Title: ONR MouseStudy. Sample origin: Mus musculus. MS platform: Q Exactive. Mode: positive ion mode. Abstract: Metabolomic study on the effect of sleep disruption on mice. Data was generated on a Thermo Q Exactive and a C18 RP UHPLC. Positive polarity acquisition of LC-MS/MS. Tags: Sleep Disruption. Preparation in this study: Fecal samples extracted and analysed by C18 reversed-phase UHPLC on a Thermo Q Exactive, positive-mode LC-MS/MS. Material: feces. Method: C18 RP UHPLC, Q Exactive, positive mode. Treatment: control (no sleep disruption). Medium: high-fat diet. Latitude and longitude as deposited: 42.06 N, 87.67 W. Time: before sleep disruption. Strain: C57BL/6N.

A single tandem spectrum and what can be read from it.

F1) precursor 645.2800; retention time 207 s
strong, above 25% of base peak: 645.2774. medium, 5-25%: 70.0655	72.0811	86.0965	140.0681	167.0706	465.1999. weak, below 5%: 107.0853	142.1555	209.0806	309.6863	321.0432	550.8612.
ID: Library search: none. No formula scored well. Small ions: 107.0853 C8H11+, 86.0965 C5H12N+, 72.0811 C4H10N+, 70.0655 C4H8N+. Often a marker: 86.0965 (leucine or isoleucine immonium), 70.0655 (proline immonium); isomers are possible.
